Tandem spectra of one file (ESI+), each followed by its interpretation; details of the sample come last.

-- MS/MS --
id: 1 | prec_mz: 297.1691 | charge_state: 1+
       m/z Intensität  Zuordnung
   117.054        100  C5H9O3+
   195.137         93 C12H19O2+
   167.070         37 C9H11O3+
   297.173         28
   223.132         13 C13H19O3+ (loss of C3H6O2)
   241.104         10
   269.153          9
   237.129          8
   269.115          8
   251.145          8
   205.121          7 C13H17O2+ (loss of C3H8O3)
   279.142          6
   237.091          6
   223.111          6
   177.127          6 C12H17O+
   139.075          6 C8H11O2+
   219.100          6 C13H15O3+ (loss of C3H10O2)
   255.101          5
   209.096          5 C15H13O+ (loss of CH12O4)
   255.138          5
   265.126          5
   233.114          4
   103.038          4  C4H7O3+
   177.090          4 C11H13O2+
   163.111          4 C11H15O+
   237.110          4
   209.132          4
   222.924          4
Interpretation: Tentative composition C16H25O5+. Observed at 5.1 min.

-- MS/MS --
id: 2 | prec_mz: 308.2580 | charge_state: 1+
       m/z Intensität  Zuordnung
   240.195        100 C14H26NO2+ (loss of C5H8)
   308.257         79 precursor
   238.179         41 C14H24NO2+ (loss of C5H10)
   172.133         40 C9H18NO2+
    69.069         29    C5H9+
   170.117         28 C9H16NO2+
   104.070         28 C4H10NO2+
   116.070         25 C5H10NO2+
   184.133         20 C10H18NO2+
   276.122         14
   102.054          4
   262.143          3
    98.059          3
   248.127          3
   166.158          3
   276.084          3
   290.140          3
   248.091          2
Interpretation: Tentative composition C19H34NO2+. Observed at 5.9 min.

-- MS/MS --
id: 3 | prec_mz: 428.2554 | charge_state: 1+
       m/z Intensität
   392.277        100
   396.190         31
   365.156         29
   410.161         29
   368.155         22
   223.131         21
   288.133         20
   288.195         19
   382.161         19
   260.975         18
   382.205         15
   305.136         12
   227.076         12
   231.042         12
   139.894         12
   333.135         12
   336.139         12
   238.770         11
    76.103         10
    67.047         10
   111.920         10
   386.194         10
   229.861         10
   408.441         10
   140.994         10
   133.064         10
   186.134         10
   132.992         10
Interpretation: Mass differences fit HCl to 392.277. Small ions: 133.064 C9H9O+. Observed at 5.9 min.

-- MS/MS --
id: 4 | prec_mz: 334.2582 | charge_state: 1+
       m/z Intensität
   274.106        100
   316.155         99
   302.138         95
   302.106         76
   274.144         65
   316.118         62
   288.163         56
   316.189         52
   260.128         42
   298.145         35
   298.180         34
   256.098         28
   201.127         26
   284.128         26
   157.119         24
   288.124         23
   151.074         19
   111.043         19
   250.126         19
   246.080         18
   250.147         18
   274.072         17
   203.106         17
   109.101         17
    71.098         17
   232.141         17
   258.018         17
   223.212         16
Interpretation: Small ions: 111.043 C6H7O2+, 109.101 C8H13+. Observed at 6.1 min.

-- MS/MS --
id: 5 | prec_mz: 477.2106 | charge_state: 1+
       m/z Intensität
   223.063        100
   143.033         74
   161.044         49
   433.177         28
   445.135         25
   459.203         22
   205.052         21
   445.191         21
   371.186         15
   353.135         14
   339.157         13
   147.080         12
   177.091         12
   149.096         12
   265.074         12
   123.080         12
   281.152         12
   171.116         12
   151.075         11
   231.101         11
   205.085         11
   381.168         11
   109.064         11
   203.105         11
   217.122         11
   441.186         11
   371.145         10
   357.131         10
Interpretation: Tentative composition C25H33O9+. A better scan would help confirm this. Observed at 6.2 min.

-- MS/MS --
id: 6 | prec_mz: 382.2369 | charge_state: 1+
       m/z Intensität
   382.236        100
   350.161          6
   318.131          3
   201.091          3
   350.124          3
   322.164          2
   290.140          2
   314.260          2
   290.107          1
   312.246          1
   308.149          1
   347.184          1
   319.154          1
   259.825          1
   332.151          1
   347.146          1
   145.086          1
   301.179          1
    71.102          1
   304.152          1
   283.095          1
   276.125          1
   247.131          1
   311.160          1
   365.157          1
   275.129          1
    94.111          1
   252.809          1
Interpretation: Tentative composition C24H32NO3+. A better scan would help confirm this. Observed at 6.2 min.

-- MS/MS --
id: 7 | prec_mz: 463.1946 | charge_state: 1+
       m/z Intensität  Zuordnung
   463.194        100 precursor
   431.168          7 C23H27O8+ (loss of CH4O)
   445.179          6
   419.207          5
   357.169          4 C21H25O5+
   385.163          3 C22H25O6+ (loss of C2H6O3)
   371.149          3
   127.039          3  C6H7O3+
   325.142          3 C20H21O4+
   167.070          3 C9H11O3+
   123.080          3  C8H11O+
   339.120          3
   339.159          2
   311.162          2 C20H23O3+
   343.153          2 C20H23O5+
   401.191          2
   287.128          2
   371.184          2 C22H27O5+ (loss of C2H4O4)
   311.127          2 C19H19O4+
   353.175          2
   191.107          2 C12H15O2+
   333.289          2
   403.173          2 C22H27O7+ (loss of C2H4O2)
   335.145          2
   141.054          2  C7H9O3+
   231.137          2 C15H19O2+
   213.127          2 C15H17O+
   229.122          2 C15H17O2+
Interpretation: Tentative composition C24H31O9+. A better scan would help confirm this. Observed at 6.7 min.

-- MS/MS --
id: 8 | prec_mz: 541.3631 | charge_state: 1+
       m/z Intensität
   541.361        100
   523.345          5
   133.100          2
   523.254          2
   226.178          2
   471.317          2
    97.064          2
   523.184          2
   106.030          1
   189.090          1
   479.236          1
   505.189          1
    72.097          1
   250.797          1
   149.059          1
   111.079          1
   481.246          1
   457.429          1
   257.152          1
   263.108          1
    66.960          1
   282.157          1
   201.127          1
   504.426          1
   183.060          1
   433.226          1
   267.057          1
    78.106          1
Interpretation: Tentative composition C32H49N2O5+. Another ion of the same compound would help confirm this. Observed at 6.8 min.

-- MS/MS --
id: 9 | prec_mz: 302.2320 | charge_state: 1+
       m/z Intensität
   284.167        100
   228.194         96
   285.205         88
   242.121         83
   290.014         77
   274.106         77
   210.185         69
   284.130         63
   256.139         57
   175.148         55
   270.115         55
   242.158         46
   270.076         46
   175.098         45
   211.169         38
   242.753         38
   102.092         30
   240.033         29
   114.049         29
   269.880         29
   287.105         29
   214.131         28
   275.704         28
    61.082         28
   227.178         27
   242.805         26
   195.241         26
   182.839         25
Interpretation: Tentative composition C16H32NO4+. A better scan would help confirm this. Observed at 6.9 min.

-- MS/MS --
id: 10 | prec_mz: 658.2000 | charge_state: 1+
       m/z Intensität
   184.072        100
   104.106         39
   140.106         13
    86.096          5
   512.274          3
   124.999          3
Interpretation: Small ions: 140.106 C8H14NO+, 104.106 C5H14NO+, 86.096 C5H12N+. Often a marker: 104.106 (choline); isomers are possible. Observed at 7.4 min.

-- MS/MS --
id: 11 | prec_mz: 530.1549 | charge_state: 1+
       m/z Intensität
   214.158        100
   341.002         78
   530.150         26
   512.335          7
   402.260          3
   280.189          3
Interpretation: Ranked ion formulas (unconfirmed): C24H30NNaO9P+ 0.16. Observed at 7.4 min.

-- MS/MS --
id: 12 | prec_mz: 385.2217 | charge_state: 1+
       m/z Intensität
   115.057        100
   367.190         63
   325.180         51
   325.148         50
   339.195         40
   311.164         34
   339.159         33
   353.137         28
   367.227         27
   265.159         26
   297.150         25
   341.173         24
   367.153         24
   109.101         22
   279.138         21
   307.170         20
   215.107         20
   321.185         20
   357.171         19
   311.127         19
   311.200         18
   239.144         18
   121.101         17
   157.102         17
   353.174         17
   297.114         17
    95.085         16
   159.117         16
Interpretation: Tentative composition C20H33O7+. Another ion of the same compound would help confirm this. Observed at 7.5 min.

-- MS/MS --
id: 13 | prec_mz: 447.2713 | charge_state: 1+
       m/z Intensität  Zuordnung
   235.129        100 C12H20NaO3+
   387.177         35
   415.171         14
   429.185          9
   403.207          9 C21H32NaO6+ (loss of C3H8)
   369.168          9
   133.101          9  C10H13+
   355.189          9
   371.182          8
   369.205          7
   415.211          7
   285.148          7
   177.090          7 C11H13O2+
   429.226          7
   327.159          7
    95.085          7   C7H11+
   355.150          7
   135.080          6  C9H11O+
   161.096          6 C11H13O+
   171.116          6  C13H15+
   245.115          6
   215.106          6 C14H15O2+
   309.147          6
   304.129          6
   157.101          6  C12H13+
   365.172          6
   341.172          6
   283.169          6
Interpretation: Tentative composition C24H40NaO6+. Observed at 7.5 min.

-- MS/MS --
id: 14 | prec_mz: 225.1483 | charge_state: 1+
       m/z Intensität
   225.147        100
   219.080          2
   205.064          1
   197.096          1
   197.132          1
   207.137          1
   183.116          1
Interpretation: Composition C13H21O3+; not identified further. A better scan would help confirm this. Observed at 7.6 min.

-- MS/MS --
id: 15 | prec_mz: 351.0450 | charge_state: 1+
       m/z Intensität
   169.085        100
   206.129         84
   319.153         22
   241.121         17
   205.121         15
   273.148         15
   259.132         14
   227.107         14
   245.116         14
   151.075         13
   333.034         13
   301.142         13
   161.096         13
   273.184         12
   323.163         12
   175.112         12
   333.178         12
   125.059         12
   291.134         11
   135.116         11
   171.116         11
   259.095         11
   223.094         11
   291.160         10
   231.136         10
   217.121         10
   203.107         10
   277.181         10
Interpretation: Mass differences fit H2O to 333.034. Small ions: 135.116 C10H15+, 125.059 C7H9O2+. Observed at 8.1 min.

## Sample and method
Source given for the study: environmental samples
MS platform: LTQ Orbitrap Elite
Study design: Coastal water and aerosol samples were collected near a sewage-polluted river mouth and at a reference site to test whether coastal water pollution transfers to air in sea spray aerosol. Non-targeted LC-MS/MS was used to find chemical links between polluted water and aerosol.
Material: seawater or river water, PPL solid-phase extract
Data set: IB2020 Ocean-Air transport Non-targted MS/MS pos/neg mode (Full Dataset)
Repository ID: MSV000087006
